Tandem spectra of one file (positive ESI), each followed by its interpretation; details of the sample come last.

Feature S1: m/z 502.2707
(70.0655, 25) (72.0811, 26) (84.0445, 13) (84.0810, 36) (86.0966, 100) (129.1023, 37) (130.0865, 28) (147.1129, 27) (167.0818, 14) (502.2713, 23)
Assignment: Small ions: 167.0818 C8H11N2O2+, 147.1129 C6H15N2O2+, 130.0865 C6H12NO2+, 129.1023 C6H13N2O+, 86.0966 C5H12N+, 84.0810 C5H10N+, 84.0445 C4H6NO+, 72.0811 C4H10N+, 70.0655 C4H8N+. Formula candidates: C30H36N3O4+ 0.13. tR 2.3 min.

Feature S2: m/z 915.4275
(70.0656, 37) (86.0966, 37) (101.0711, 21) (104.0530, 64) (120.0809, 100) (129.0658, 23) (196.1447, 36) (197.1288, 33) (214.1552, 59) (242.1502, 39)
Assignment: Small ions: 129.0658 C5H9N2O2+, 120.0809 C8H10N+, 101.0711 C4H9N2O+, 86.0966 C5H12N+, 70.0656 C4H8N+. tR 3.6 min.

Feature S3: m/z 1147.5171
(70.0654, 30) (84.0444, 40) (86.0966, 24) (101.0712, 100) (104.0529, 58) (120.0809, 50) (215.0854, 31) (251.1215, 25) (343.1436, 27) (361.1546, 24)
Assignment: Small ions: 120.0809 C8H10N+, 101.0712 C4H9N2O+, 86.0966 C5H12N+, 84.0444 C4H6NO+, 70.0654 C4H8N+. tR 3.8 min.

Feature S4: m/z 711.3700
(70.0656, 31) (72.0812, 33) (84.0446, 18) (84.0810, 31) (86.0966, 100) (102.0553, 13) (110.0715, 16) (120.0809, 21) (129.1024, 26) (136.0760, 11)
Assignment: Small ions: 136.0760 C8H10NO+, 129.1024 C6H13N2O+, 120.0809 C8H10N+, 110.0715 C5H8N3+, 102.0553 C4H8NO2+, 86.0966 C5H12N+, 84.0810 C5H10N+, 84.0446 C4H6NO+, 72.0812 C4H10N+, 70.0656 C4H8N+. Formula candidates: C35H55N2O13+ 0.20. tR 4.0 min.

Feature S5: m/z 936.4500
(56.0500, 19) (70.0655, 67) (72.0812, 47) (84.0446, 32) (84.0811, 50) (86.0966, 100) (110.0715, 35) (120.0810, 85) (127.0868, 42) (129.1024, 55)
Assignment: Small ions: 129.1024 C6H13N2O+, 127.0868 C6H11N2O+, 120.0810 C8H10N+, 110.0715 C5H8N3+, 86.0966 C5H12N+, 84.0811 C5H10N+, 84.0446 C4H6NO+, 72.0812 C4H10N+, 70.0655 C4H8N+, 56.0500 C3H6N+. tR 4.2 min.

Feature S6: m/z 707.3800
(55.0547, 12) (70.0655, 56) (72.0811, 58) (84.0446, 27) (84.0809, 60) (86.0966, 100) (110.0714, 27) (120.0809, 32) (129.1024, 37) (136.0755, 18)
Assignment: Small ions: 129.1024 C6H13N2O+, 120.0809 C8H10N+, 110.0714 C5H8N3+, 86.0966 C5H12N+, 84.0809 C5H10N+, 84.0446 C4H6NO+, 72.0811 C4H10N+, 70.0655 C4H8N+, 55.0547 C4H7+. tR 4.4 min.

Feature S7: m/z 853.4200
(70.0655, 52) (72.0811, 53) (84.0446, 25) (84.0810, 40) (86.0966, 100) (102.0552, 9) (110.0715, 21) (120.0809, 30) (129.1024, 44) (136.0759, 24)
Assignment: Small ions: 136.0759 C8H10NO+, 129.1024 C6H13N2O+, 120.0809 C8H10N+, 110.0715 C5H8N3+, 102.0552 C4H8NO2+, 86.0966 C5H12N+, 84.0810 C5H10N+, 84.0446 C4H6NO+, 72.0811 C4H10N+, 70.0655 C4H8N+. tR 4.5 min.

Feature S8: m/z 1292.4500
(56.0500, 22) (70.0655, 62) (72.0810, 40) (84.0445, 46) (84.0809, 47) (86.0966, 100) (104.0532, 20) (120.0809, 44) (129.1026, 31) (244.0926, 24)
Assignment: Small ions: 129.1026 C6H13N2O+, 120.0809 C8H10N+, 86.0966 C5H12N+, 84.0809 C5H10N+, 84.0445 C4H6NO+, 72.0810 C4H10N+, 70.0655 C4H8N+, 56.0500 C3H6N+. tR 4.8 min.

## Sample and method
Source: Mus musculus
Acquired on: Q Exactive
Preparation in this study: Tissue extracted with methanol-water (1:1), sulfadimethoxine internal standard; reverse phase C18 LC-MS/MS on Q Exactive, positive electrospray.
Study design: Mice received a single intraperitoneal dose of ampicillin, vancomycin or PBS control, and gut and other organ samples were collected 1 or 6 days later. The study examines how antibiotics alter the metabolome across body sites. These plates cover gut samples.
Extract: methanol-water (1:1)
Method: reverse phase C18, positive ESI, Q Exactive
Material: colon
Project: ABX 3D Mouse Plates 1-16
Accession: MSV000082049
